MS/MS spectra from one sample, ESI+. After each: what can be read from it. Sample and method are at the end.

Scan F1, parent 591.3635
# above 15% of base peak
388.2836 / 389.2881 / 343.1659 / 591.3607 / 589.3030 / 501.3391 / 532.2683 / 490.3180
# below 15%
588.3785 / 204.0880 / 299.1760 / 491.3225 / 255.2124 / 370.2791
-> Best ion formula, uncertain: C32H51N2O8+. Retention 2.9 min.
Assigned peaks: 591.3607 = C32H51N2O8+ precursor; 491.3225 = C28H45NO6+•; 388.2836 = C24H38NO3+; 343.1659 = C19H23N2O4+; 299.1760 = C18H23N2O2+

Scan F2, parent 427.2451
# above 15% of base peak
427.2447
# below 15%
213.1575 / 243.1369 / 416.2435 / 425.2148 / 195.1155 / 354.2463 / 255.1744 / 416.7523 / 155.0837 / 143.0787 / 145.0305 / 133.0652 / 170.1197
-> Composition C24H36NaO5+; not identified further. This ion alone may not settle the call. Retention 3.1 min.

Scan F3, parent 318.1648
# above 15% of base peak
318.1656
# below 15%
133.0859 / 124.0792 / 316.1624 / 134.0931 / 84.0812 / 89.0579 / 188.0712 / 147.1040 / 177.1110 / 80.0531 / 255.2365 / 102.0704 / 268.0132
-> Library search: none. No formula scored well. Fragments with one fitting formula: 133.0859 C6H13O3+, 84.0812 C5H10N+. Commonly read as 133.0859 (polyethylene glycol unit), 84.0812 (lysine or pipecolate immonium), though other structures fit. Retention 2.3 min.

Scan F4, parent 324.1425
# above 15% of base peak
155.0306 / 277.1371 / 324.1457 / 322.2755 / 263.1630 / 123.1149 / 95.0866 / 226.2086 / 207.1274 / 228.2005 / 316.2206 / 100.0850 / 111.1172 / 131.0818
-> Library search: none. No formula scored well. Fragments with one fitting formula: 111.1172 C8H15+. Retention 3.8 min.

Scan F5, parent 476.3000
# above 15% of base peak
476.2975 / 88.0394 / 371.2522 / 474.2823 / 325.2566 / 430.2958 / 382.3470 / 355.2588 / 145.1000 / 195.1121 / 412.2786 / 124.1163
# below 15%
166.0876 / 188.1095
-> Best ion formula, uncertain: C27H42NO6+. Retention 2.9 min.

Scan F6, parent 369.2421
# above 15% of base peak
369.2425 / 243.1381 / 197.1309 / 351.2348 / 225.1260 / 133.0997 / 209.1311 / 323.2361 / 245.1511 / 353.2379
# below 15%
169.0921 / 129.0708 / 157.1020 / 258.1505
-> Composition C24H33O3+; not identified further. Retention 3.1 min.

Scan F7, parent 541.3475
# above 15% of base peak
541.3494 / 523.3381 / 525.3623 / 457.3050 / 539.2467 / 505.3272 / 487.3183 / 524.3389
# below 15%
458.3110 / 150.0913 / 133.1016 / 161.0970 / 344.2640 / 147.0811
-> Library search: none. No formula scored well. Neutral losses: H2O to 523.3381, 2 H2O to 505.3272. Fragments with one fitting formula: 150.0913 C9H12NO+, 133.1016 C10H13+. Retention 3.3 min.

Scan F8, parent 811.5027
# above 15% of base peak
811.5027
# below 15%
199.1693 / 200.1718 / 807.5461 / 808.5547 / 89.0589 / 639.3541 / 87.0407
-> Tentatively CCCCCCCCCC(=O)OCCOCCOCCOCCOCCOCCOCCOCCOCCOCCOCCOCCOCCOCCO (C38H76O16, [M+Na]+). Retention 3.8 min.
Assigned peaks: 811.5027 = C38H76NaO16+ precursor; 639.3541 = C28H56NaO14+; 199.1693 = C12H23O2+; 89.0589 = C4H9O2+
Possible structures for C38H76O16 [M+Na]+ (probability): CCCCCCCCCC(=O)OCCOCCOCCOCCOCCOCCOCCOCCOCCOCCOCCOCCOCCOCCO 67%; other 33%

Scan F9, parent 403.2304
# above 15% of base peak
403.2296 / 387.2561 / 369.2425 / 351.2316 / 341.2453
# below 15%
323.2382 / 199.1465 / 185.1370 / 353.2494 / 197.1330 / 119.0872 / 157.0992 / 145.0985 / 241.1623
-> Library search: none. No formula scored well. Neutral losses: H2S to 369.2425. Retention 2.9 min.

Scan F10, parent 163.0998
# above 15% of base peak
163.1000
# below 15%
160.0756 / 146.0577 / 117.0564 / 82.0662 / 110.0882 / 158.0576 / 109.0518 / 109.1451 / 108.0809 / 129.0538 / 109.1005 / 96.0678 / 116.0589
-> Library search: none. No formula scored well. Fragments with one fitting formula: 109.1005 C8H13+, 108.0809 C7H10N+. Retention 2.3 min.

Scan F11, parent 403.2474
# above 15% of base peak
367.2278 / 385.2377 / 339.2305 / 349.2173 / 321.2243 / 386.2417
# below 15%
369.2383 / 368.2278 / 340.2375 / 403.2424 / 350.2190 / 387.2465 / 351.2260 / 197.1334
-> Composition C24H35O5+; not identified further. A better scan would help confirm this. Retention 3.1 min.
Assigned peaks: 385.2377 = C24H33O4+ loss of H2O; 367.2278 = C24H31O3+ loss of 2 H2O; 349.2173 = C24H29O2+ loss of 3 H2O; 339.2305 = C23H31O2+ loss of CH2O2 + H2O
Possible structures for C24H34O5 [M+H]+ (probability): Gamabufotalin, CC12CCC(O)CC1CCC1C2C(O)CC2(C)C(c3ccc(=O)oc3)CCC12O 25%; Bufogenin B, CC12CCC(O)CC1CCC1C2CCC2(C)C(c3ccc(=O)oc3)C(O)CC12O 6%; 3,12,15-Trioxo-5beta-cholan-24-oic Acid, CC(CCC(=O)O)C1CC(=O)C2C3CCC4CC(=O)CCC4(C)C3CC(=O)C12C 6%; other 63%

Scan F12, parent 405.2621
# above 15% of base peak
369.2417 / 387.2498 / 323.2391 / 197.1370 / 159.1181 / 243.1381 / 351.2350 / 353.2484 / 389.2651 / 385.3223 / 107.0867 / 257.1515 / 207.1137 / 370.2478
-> Best ion formula, uncertain: C24H37O5+. Retention 3.2 min.

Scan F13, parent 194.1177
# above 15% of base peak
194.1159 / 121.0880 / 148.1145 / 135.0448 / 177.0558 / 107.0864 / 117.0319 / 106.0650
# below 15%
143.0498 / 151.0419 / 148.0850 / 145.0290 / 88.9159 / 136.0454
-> Composition C11H16NO2+; not identified further. Retention 2.6 min.

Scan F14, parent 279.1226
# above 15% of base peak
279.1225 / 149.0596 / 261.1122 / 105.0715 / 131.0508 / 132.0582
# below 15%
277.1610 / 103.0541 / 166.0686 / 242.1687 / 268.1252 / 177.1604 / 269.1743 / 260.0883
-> Composition C15H19O5+; not identified further. Retention 2.8 min.

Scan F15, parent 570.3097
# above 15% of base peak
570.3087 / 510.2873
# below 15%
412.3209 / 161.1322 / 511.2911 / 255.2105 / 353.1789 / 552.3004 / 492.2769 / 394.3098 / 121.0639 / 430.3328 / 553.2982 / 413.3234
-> Ion C29H48NO8S+, likely [M+H]+ of C29H47NO8S; structure open. Retention 2.8 min.
Assigned peaks: 570.3087 = C29H48NO8S+ precursor; 552.3004 = C29H46NO7S+ loss of H2O; 510.2873 = C27H44NO6S+ loss of C2H4O2; 492.2769 = C27H42NO5S+ loss of C2H6O3; 412.3209 = C27H42NO2+; 394.3098 = C27H40NO+; 353.1789 = C19H29O4S+; 255.2105 = C19H27+; 161.1322 = C12H17+; 121.0639 = C8H9O+

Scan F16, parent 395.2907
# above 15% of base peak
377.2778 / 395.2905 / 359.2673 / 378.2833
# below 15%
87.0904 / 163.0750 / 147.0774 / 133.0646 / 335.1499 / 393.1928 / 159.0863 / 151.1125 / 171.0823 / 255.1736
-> Ion C22H39N2O4+, likely [M+H]+ of C22H38N2O4; structure open. Retention 3.3 min.
Assigned peaks: 395.2905 = C22H39N2O4+ precursor; 377.2778 = C22H37N2O3+ loss of H2O; 359.2673 = C22H35N2O2+ loss of 2 H2O; 163.0750 = C10H11O2+; 151.1125 = C10H15O+; 133.0646 = C9H9O+

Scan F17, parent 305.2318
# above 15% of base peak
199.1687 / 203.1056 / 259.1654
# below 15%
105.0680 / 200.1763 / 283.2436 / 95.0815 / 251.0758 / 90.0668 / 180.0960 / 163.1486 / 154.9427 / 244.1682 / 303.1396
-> Best ion formula, uncertain: C16H33O5+. Retention 4.0 min.
Assigned peaks: 199.1687 = C12H23O2+; 163.1486 = C12H19+
Possible structures for C16H32O5 [M+H]+ (probability): 2-[2-(2-hydroxyethoxy)ethoxy]ethyl decanoate, CCCCCCCCCC(=O)OCCOCCOCCO 39%; other 61%

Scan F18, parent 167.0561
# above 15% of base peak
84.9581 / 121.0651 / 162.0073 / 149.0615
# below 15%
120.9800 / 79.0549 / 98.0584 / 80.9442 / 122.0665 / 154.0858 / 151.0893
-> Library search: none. No formula scored well. Fragments with one fitting formula: 121.0651 C8H9O+. Retention 1.7 min.

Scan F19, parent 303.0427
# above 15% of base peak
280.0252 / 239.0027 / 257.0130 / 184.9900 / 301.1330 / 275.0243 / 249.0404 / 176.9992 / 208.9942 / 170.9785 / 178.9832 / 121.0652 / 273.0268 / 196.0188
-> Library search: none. No formula scored well. Fragments with one fitting formula: 121.0652 C8H9O+. Retention 1.7 min.

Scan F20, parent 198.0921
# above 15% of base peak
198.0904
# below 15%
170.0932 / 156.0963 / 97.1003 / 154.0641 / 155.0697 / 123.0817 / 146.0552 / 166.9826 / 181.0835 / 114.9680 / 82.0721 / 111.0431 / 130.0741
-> Best ion formula, uncertain: C13H12NO+. A better scan would help confirm this. Retention 3.5 min.

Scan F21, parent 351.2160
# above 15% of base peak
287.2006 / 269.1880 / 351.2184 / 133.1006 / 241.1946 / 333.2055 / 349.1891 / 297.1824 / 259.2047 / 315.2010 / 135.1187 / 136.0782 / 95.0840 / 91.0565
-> Composition C20H31O5+; not identified further. Retention 2.6 min.

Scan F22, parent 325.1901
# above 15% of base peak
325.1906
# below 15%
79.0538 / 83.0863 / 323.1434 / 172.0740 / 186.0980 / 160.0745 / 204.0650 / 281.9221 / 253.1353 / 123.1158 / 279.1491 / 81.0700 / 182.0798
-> Best ion formula, uncertain: C20H25N2O2+. Retention 2.3 min.

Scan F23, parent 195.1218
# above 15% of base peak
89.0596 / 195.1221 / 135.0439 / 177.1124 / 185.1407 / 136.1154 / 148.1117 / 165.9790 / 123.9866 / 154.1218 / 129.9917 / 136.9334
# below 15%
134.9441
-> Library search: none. No formula scored well. Fragments with one fitting formula: 89.0596 C4H9O2+. Commonly read as 89.0596 (polyethylene glycol unit), though other structures fit. Retention 1.7 min.

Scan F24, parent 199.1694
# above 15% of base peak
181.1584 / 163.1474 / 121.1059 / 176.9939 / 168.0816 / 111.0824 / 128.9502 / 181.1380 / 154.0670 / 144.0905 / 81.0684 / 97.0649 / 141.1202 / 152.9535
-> Ion C12H23O2+, likely [M+H]+ of C12H22O2; structure open. Retention 3.6 min.

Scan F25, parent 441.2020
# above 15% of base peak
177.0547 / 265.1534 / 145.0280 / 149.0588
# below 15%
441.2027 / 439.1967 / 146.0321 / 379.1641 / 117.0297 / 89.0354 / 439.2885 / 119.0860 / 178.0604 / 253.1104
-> [M+H]+ of C24H28N2O6, probably Diferuloyl putrescine, COc1cc(C=CC(=O)NCCCCNC(=O)C=Cc2ccc(O)c(OC)c2)ccc1O. Retention 2.9 min.
Assigned peaks: 441.2027 = C24H29N2O6+ precursor; 379.1641 = C22H23N2O4+ loss of C2H6O2; 265.1534 = C14H21N2O3+; 177.0547 = C10H9O3+ feruloyl acylium; 149.0588 = C9H9O2+; 145.0280 = C9H5O2+; 119.0860 = C9H11+; 117.0297 = C3H5N2O3+; 89.0354 = C2H5N2O2+
Possible structures for C24H28N2O6 [M+H]+ (probability): Diferuloyl putrescine, COc1cc(C=CC(=O)NCCCCNC(=O)C=Cc2ccc(O)c(OC)c2)ccc1O 80%; other 20%

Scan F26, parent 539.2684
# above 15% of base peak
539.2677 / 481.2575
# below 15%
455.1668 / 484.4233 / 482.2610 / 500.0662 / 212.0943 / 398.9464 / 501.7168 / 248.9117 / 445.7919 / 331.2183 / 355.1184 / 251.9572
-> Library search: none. No formula scored well. Retention 1.5 min.

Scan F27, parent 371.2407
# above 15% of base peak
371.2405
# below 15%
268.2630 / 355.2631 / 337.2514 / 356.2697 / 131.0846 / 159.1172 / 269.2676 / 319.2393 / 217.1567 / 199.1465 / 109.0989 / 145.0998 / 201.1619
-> Composition C18H36NaO6+; not identified further. This ion alone may not settle the call. Retention 3.9 min.

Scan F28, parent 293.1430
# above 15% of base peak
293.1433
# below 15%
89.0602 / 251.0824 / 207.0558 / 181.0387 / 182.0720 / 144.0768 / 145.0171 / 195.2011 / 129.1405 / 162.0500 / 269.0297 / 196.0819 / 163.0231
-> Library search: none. No formula scored well. Fragments with one fitting formula: 89.0602 C4H9O2+. Commonly read as 89.0602 (polyethylene glycol unit), though other structures fit. Retention 2.2 min.

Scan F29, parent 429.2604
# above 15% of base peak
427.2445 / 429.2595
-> Best ion formula, uncertain: C24H38NaO5+. Retention 3.1 min.

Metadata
Source: Homo sapiens
Mass spectrometer: maXis
Preparation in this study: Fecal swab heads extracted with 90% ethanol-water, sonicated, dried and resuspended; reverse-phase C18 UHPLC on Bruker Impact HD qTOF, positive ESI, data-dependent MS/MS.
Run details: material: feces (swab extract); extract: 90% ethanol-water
Dataset: AMG Veg 500 09222016
Keywords: fecal, American Gut, plant eaters
